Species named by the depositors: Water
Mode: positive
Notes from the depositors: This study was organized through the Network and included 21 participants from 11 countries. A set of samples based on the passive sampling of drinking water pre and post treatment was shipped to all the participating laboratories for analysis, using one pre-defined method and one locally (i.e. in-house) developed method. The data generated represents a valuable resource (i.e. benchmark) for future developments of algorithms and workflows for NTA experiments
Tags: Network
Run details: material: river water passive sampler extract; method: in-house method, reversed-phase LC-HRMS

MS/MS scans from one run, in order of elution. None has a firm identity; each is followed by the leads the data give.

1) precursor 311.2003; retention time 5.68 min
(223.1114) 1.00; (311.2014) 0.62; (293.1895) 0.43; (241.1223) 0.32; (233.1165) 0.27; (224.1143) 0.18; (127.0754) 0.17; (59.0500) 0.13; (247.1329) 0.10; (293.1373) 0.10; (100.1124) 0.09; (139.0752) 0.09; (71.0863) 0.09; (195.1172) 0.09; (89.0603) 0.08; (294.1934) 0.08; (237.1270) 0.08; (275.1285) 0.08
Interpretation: Ion C21H27O2+, likely [M+H]+ of C21H26O2; structure open.
Possible structures for C21H26O2 [M+H]+ (probability): 25% Cannabinol, CCCCCc1cc(O)c2c(c1)OC(C)(C)c1ccc(C)cc1-2; 75% none of these
Annotated peaks: 59.0500 C3H7O+; 71.0863 C5H11+; 127.0754 C7H11O2+; 139.0752 C8H11O2+; 195.1172 C15H15+; 223.1114 C16H15O+ loss of C5H12O; 237.1270 C17H17O+ loss of C4H10O; 241.1223 C16H17O2+ loss of C5H10; 293.1895 C21H25O+ loss of H2O; 311.2014 C21H27O2+ precursor

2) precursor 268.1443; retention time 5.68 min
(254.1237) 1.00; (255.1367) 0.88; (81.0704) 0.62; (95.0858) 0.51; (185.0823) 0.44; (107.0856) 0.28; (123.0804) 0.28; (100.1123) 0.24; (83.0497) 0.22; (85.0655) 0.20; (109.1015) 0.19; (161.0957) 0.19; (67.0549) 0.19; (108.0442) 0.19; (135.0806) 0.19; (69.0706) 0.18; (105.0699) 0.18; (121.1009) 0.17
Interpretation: Ion formula C16H18N3O+; adduct and structure open. This scan alone may not settle the call.
Possible structures (probability): 30% [7-(dimethylamino)phenoxazin-3-ylidene]-dimethylazanium, CN(C)c1ccc2nc3ccc(=[N+](C)C)cc-3oc2c1 as [M]+; 3% COc1ccc(-c2ccc(NC3=NCCN3)cc2)cc1 as [M+H]+; 67% none of these
Annotated peaks: 67.0549 C5H7+; 69.0706 C5H9+; 81.0704 C6H9+; 83.0497 C5H7O+; 85.0655 C5H9O+; 95.0858 C7H11+; 105.0699 C8H9+; 107.0856 C8H11+; 108.0442 C6H6NO+; 109.1015 C8H13+; 121.1009 C9H13+; 123.0804 C8H11O+; 135.0806 C9H11O+; 161.0957 C11H13O+; 255.1367 C15H17N3O+•

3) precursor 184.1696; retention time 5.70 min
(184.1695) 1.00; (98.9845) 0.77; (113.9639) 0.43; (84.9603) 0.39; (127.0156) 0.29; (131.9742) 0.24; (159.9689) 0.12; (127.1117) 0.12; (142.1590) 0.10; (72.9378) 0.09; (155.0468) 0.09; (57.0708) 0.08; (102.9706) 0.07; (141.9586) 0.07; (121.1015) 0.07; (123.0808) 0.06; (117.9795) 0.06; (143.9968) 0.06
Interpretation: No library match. Formula: undetermined. Precursor loses C2H2O to 142.1590. Small ions: 142.1590 C9H20N+, 127.1117 C8H15O+.

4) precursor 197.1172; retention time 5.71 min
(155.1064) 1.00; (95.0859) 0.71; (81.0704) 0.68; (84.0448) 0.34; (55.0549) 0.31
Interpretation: Ion C11H17O3+, likely [M+H]+ of C11H16O3; structure open.
Annotated peaks: 55.0549 C4H7+; 81.0704 C6H9+; 95.0859 C7H11+; 155.1064 C9H15O2+ loss of C2H2O

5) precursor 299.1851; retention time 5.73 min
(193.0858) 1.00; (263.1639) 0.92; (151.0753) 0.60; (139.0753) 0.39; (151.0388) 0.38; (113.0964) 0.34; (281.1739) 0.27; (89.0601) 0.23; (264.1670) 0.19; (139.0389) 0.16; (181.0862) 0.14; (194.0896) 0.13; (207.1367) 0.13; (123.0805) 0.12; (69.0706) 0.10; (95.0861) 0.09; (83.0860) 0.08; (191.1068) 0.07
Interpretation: Ion C16H27O5+, likely [M+H]+ of C16H26O5; structure open.
Annotated peaks: 69.0706 C5H9+; 83.0860 C6H11+; 89.0601 C4H9O2+; 95.0861 C7H11+; 113.0964 C7H13O+; 123.0805 C8H11O+; 139.0389 C7H7O3+; 139.0753 C8H11O2+; 151.0388 C8H7O3+; 151.0753 C9H11O2+; 181.0862 C10H13O3+; 263.1639 C16H23O3+ loss of 2 H2O; 281.1739 C16H25O4+ loss of H2O

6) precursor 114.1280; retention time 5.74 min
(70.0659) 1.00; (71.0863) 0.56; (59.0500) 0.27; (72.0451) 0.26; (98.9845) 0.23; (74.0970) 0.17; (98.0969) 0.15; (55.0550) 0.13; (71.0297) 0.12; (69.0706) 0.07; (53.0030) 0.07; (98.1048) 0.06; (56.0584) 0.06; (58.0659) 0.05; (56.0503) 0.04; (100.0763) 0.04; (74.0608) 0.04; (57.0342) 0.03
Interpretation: Best ion formula, uncertain: C7H16N+.
Annotated peaks: 55.0550 C4H7+ loss of C3H9N; 56.0503 C3H6N+ loss of C4H10; 58.0659 C3H8N+ loss of C4H8; 69.0706 C5H9+ loss of C2H7N; 70.0659 C4H8N+ loss of C3H8; 71.0863 C5H11+ loss of C2H5N; 74.0970 C4H12N+ loss of C3H4; 98.0969 C6H12N+ loss of CH4

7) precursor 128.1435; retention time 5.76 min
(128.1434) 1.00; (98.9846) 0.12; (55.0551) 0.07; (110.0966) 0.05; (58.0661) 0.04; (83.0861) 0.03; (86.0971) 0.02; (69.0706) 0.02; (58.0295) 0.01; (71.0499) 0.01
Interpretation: Best ion formula, uncertain: C8H18N+. The call may need more than this one scan.

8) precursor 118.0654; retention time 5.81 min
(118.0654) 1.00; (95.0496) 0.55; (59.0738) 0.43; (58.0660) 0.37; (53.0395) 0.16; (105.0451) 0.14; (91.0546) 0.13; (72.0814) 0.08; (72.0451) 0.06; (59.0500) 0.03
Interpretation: Best ion formula, uncertain: C8H8N+. The call may need more than this one scan.

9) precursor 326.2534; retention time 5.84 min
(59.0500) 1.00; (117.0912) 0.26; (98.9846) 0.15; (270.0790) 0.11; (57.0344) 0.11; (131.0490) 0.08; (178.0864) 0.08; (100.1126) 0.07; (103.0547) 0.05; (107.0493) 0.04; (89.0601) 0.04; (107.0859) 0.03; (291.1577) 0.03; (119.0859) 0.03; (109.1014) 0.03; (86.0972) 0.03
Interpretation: Tentatively PPG (5), CC(O)COC(C)COC(C)COC(C)COC(C)CO (C15H32O6, [M+NH4]+). Likely class: Organooxygen compounds.
Possible structures for C15H32O6 [M+NH4]+ (probability): 56% PPG (5), CC(O)COC(C)COC(C)COC(C)COC(C)CO; 19% OCCCOCCCOCCCOCCCOCCCO; 25% none of these
Annotated peaks: 57.0344 C3H5O+; 59.0500 C3H7O+; 89.0601 C4H9O2+; 103.0547 C8H7+; 107.0493 C7H7O+; 117.0912 C6H13O2+

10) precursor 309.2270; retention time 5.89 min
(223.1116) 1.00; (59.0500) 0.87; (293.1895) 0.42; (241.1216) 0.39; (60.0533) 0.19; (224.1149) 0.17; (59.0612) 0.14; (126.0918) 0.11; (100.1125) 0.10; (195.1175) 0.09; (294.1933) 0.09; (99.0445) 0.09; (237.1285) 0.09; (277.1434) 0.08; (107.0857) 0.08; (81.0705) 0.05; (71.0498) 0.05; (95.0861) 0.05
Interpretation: Best ion formula, uncertain: C15H33O6+. Some main peaks are unassigned, so the spectrum may be mixed.

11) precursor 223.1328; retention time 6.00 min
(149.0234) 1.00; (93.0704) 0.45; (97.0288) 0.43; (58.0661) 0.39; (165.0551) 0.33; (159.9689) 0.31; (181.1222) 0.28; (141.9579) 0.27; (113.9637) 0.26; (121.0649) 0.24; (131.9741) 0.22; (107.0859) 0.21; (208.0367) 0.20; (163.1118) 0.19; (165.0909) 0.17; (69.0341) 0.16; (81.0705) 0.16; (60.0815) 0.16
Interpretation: Ion C13H19O3+, likely [M+H]+ of C13H18O3; structure open.
Annotated peaks: 69.0341 C4H5O+; 81.0705 C6H9+; 93.0704 C7H9+; 97.0288 C5H5O2+; 107.0859 C8H11+; 121.0649 C8H9O+; 163.1118 C11H15O+ loss of C2H4O2; 165.0551 C9H9O3+ loss of C4H10; 165.0909 C10H13O2+ loss of C3H6O; 181.1222 C11H17O2+ loss of C2H2O

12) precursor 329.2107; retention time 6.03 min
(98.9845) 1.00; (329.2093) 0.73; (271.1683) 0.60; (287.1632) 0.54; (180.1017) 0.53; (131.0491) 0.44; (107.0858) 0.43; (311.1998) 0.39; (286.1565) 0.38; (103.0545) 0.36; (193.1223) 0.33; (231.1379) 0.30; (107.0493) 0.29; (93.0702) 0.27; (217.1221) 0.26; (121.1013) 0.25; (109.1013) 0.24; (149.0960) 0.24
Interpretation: Ion C21H29O3+, likely [M+H]+ of C21H28O3; structure open. Likely class: Benzopyrans.
Possible structures for C21H28O3 [M+H]+ (probability): 8% CCCCCc1cc(O)c2c(c1)OC(C)(C)C1=C2C(=O)C(C)CC1; 8% CCCCCc1cc(O)c2c(c1)OC(C)(C)C1=C2CC(C)CC1=O; 84% none of these
Annotated peaks: 93.0702 C7H9+; 103.0545 C8H7+; 107.0493 C7H7O+; 107.0858 C8H11+; 109.1013 C8H13+; 121.1013 C9H13+; 131.0491 C9H7O+; 149.0960 C10H13O+; 193.1223 C12H17O2+; 217.1221 C14H17O2+; 231.1379 C15H19O2+ loss of C6H10O; 271.1683 C18H23O2+ loss of C3H6O; 286.1565 C18H22O3+•; 311.1998 C21H27O2+ loss of H2O; 329.2093 C21H29O3+ precursor

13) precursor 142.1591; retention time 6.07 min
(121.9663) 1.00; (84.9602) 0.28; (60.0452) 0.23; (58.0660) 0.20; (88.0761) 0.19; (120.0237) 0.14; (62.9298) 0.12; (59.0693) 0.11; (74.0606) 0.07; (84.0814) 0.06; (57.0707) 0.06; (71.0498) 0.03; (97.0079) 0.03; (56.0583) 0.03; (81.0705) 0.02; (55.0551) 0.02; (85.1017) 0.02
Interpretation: Best ion formula, uncertain: C9H20N+. The call may need more than this one scan. Some main peaks are unassigned, so the spectrum may be mixed.

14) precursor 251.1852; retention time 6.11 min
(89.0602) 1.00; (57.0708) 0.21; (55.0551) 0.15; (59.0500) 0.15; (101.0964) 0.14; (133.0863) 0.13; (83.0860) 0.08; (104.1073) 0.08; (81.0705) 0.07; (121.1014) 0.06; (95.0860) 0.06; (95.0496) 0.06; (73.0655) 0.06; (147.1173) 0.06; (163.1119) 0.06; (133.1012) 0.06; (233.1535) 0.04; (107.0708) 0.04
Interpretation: Likely Tetraethyleneglycol monobutyl ether, CCCCOCCOCCOCCOCCO (C12H26O5, [M+H]+). Likely class: Organooxygen compounds.
Possible structures for C12H26O5 [M+H]+ (probability): 73% Tetraethyleneglycol monobutyl ether, CCCCOCCOCCOCCOCCO; 27% none of these
Annotated peaks: 55.0551 C4H7+; 57.0708 C4H9+ (*CCCC); 59.0500 C3H7O+; 73.0655 C4H9O+ (*OCCCC); 81.0705 C6H9+; 83.0860 C6H11+; 89.0602 C4H9O2+ (*CCOCCO); 95.0496 C6H7O+; 95.0860 C7H11+; 101.0964 C6H13O+ (*CCOCCCC); 121.1014 C9H13+; 133.0863 C6H13O3+ (*CCOCCOCCO); 133.1012 C10H13+; 147.1173 C11H15+; 163.1119 C11H15O+ loss of CH12O4

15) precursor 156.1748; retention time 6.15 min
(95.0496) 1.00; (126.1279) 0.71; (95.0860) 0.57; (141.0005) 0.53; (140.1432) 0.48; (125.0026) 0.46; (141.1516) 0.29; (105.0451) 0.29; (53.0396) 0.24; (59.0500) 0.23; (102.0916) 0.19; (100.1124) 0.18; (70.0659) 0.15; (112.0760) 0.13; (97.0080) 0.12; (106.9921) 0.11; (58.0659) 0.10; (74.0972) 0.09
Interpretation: Best ion formula, uncertain: C10H22N+. Some main peaks are unassigned, so the spectrum may be mixed.

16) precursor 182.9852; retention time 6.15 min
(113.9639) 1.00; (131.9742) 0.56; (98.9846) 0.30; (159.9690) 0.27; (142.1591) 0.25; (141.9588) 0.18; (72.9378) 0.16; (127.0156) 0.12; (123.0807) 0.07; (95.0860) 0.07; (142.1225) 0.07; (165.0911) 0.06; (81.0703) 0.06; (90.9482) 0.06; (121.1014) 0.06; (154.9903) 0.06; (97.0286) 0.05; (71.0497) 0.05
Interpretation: Reads as iron adduct ion (FeC5H7N2O2+).

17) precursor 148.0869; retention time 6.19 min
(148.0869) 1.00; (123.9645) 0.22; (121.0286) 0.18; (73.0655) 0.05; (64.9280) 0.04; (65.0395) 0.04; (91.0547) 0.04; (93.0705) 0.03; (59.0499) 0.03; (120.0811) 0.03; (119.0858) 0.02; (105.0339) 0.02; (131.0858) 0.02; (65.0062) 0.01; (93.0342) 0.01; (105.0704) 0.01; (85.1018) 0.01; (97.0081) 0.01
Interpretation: Best ion formula, uncertain: C8H10N3+. The call may need more than this one scan.

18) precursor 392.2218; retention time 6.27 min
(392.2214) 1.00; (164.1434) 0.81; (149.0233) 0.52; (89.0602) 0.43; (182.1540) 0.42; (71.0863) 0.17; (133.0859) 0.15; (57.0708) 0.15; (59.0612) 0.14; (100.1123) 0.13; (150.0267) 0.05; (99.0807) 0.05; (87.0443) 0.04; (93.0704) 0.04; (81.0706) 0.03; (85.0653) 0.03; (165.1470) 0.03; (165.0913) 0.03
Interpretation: Tentatively Trospium, O=C(OC1CC2CCC(C1)[N+]21CCCC1)C(O)(c1ccccc1)c1ccccc1 or a related isomer (C25H30NO3, [M]+).
Possible structures for C25H30NO3 [M]+ (probability): 25% Trospium, O=C(OC1CC2CCC(C1)[N+]21CCCC1)C(O)(c1ccccc1)c1ccccc1; 75% none of these
Annotated peaks: 57.0708 C4H9+; 71.0863 C5H11+; 81.0706 C6H9+; 85.0653 C5H9O+; 87.0443 C4H7O2+; 93.0704 C7H9+; 99.0807 C6H11O+; 100.1123 C6H14N+; 149.0233 C8H5O3+; 164.1434 C11H18N+; 182.1540 C11H20NO+; 392.2214 C25H30NO3+ precursor

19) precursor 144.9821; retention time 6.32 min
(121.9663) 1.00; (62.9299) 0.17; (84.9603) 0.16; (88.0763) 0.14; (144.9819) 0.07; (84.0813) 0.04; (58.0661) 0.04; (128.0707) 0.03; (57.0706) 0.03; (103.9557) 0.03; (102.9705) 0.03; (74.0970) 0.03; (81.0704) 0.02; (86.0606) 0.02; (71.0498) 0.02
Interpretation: Reads as iron adduct ion (FeC3H7NO2+).

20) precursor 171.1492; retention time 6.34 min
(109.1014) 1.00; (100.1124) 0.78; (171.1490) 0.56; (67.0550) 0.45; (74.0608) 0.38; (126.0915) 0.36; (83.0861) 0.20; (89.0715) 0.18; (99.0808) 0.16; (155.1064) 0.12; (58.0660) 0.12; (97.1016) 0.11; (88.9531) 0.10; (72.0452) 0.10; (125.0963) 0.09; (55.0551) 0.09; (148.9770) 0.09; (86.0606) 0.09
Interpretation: Ion C9H19N2O+, likely [M+H]+ of C9H18N2O; structure open.
Annotated peaks: 55.0551 C4H7+; 58.0660 C3H8N+; 67.0550 C5H7+; 72.0452 C3H6NO+ loss of C6H13N; 74.0608 C3H8NO+ loss of C6H11N; 83.0861 C6H11+ loss of C3H8N2O; 86.0606 C4H8NO+ loss of C5H11N; 89.0715 C3H9N2O+ loss of C6H10; 97.1016 C7H13+ loss of C2H6N2O; 99.0808 C6H11O+ loss of C3H8N2; 100.1124 C6H14N+ loss of C3H5NO; 109.1014 C8H13+ loss of CH6N2O; 125.0963 C8H13O+ loss of CH6N2; 126.0915 C7H12NO+ loss of C2H7N; 171.1490 C9H19N2O+ precursor

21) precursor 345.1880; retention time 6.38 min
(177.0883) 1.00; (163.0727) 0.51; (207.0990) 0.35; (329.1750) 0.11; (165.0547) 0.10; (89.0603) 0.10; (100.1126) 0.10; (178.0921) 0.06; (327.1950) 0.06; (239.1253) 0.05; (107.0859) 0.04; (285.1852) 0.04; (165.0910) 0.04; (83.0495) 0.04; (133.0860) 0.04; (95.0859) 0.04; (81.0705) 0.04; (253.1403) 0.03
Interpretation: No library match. Formula: undetermined.

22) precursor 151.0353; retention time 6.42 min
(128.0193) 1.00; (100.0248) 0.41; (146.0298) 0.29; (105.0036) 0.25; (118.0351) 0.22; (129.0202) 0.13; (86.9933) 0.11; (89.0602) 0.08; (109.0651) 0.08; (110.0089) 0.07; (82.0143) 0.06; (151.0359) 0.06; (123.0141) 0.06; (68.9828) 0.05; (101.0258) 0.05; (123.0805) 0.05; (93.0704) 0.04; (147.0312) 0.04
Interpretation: Reads as magnesium adduct ion (MgC5H7N2O2+).

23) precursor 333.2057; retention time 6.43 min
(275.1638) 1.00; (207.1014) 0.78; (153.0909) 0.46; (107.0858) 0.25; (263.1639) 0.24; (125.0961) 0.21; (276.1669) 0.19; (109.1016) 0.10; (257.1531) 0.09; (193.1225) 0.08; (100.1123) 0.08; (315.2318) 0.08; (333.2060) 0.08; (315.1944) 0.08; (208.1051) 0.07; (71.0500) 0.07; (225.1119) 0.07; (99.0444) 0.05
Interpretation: Tentatively Cannabichromanon, CCCCCc1cc(O)c2c(c1)OC(C)(C)C(CCC(C)=O)C2=O or a related isomer (C20H28O4, [M+H]+).
Possible structures for C20H28O4 [M+H]+ (probability): 47% Cannabichromanon, CCCCCc1cc(O)c2c(c1)OC(C)(C)C(CCC(C)=O)C2=O; 53% none of these
Annotated peaks: 71.0500 C4H7O+; 99.0444 C5H7O2+; 107.0858 C8H11+; 109.1016 C8H13+; 125.0961 C8H13O+; 153.0909 C9H13O2+; 193.1225 C12H17O2+; 207.1014 C12H15O3+; 225.1119 C12H17O4+; 257.1531 C17H21O2+ loss of C3H8O2; 263.1639 C16H23O3+ loss of C4H6O; 275.1638 C17H23O3+ loss of C3H6O; 333.2060 C20H29O4+ precursor

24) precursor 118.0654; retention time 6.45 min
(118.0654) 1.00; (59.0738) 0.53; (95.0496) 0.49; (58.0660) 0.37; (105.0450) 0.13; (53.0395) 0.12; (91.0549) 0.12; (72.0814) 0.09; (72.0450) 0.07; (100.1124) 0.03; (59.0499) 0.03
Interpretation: Best ion formula, uncertain: C8H8N+. The call may need more than this one scan.

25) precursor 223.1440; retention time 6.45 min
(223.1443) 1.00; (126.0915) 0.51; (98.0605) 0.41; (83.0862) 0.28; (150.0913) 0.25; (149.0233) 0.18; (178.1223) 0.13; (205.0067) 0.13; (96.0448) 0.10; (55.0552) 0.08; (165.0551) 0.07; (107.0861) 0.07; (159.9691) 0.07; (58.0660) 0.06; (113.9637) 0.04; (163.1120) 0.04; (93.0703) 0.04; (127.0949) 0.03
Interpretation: Best ion formula, uncertain: C12H19N2O2+.
Annotated peaks: 55.0552 C4H7+; 58.0660 C3H8N+; 83.0862 C6H11+; 93.0703 C7H9+; 96.0448 C5H6NO+; 98.0605 C5H8NO+; 107.0861 C8H11+; 126.0915 C7H12NO+ loss of C5H7NO; 150.0913 C9H12NO+ loss of C3H7NO; 163.1120 C11H15O+ loss of CH4N2O; 178.1223 C11H16NO+ loss of CH3NO; 223.1443 C12H19N2O2+ precursor
